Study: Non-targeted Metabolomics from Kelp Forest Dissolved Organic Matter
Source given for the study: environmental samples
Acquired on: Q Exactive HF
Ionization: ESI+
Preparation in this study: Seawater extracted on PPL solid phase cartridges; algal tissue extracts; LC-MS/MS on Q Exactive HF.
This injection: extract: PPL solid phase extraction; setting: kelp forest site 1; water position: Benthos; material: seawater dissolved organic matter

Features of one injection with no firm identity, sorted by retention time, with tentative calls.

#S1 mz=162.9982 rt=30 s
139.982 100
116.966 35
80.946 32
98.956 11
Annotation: Likely inorganic or metal-containing ion.

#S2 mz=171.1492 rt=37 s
89.071 100 C3H9N2O+ (loss of C6H10)
171.149 90 C9H19N2O+ precursor
72.045 87 C3H6NO+ (loss of C6H13N)
83.086 23 C6H11+ (loss of C3H8N2O)
55.055 11 C4H7+
111.044 5
111.055 5
Annotation: C9H19N2O+; most likely C9H18N2O as [M+H]+. No structure assigned.
Ranked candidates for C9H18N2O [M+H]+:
3-Cyclohexyl-1,1-dimethylurea, CN(C)C(=O)NC1CCCCC1 0.14
not listed 0.86

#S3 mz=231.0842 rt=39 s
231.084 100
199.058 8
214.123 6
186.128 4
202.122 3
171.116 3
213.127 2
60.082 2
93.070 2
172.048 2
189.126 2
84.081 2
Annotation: Neutral losses: CH4O to 199.058. Small ions: 93.070 C7H9+, 84.081 C5H10N+. Possible markers: 84.081 (lysine or pipecolate immonium).

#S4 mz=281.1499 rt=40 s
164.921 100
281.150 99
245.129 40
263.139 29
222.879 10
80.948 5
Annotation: Composition C14H21N2O4+; not identified further. This scan alone may not settle the call.

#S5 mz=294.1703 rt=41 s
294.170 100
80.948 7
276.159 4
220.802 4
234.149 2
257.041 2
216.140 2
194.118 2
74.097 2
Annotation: Best ion formula, uncertain: C16H24NO4+.

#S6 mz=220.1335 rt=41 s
220.133 100 C13H18NO2+ precursor
202.123 3 C13H16NO+ (loss of H2O)
205.159 2
161.060 2 C10H9O2+ (loss of C3H9N)
113.059 2
Annotation: C13H18NO2+; most likely C13H17NO2 as [M+H]+. No structure assigned.

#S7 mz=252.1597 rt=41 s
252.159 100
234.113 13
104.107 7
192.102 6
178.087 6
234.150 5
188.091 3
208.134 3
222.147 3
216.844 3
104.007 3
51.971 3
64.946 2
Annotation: Best ion formula, uncertain: C14H22NO3+. Another ion of the same compound would help confirm this.

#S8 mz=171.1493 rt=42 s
89.071 100 C3H9N2O+ (loss of C6H10)
171.149 90 C9H19N2O+ precursor
72.045 80 C3H6NO+ (loss of C6H13N)
83.086 24 C6H11+ (loss of C3H8N2O)
55.055 9 C4H7+
111.044 5
Annotation: C9H19N2O+; most likely C9H18N2O as [M+H]+. No structure assigned.
Ranked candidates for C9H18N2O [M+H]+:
3-Cyclohexyl-1,1-dimethylurea, CN(C)C(=O)NC1CCCCC1 0.14
not listed 0.86

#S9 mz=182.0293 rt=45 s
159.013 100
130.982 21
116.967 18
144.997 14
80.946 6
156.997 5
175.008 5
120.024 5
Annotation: Likely inorganic or metal-containing ion. This scan alone may not settle the call.

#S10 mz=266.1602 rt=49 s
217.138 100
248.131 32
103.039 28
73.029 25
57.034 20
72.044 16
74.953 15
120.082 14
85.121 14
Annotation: Small ions: 103.039 C4H7O3+, 73.029 C3H5O2+, 72.044 C3H6NO+, 57.034 C3H5O+.

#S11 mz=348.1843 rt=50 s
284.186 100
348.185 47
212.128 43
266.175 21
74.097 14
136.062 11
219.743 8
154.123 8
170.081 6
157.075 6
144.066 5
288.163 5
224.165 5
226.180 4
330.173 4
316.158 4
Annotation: Small ions: 170.081 C8H12NO3+, 154.123 C9H16NO+, 144.066 C6H10NO3+, 136.062 C5H6N5+, 74.097 C4H12N+.

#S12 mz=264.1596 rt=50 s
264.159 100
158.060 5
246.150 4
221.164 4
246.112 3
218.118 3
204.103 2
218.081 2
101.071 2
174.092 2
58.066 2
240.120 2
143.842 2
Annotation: C15H22NO3+; most likely C15H21NO3 as [M+H]+. No structure assigned.

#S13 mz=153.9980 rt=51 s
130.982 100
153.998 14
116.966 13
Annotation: Likely inorganic or metal-containing ion.

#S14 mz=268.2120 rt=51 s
74.097 100
136.062 10
208.134 6
57.071 5 C4H9+
236.093 4
194.118 4
87.067 4
Annotation: Best ion formula, uncertain: C12H30NO5+.

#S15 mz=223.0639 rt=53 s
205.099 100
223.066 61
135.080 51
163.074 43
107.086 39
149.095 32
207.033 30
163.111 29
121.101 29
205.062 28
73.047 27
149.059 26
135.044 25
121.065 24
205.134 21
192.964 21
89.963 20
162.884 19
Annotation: Small ions: 121.065 C8H9O+, 107.086 C8H11+.
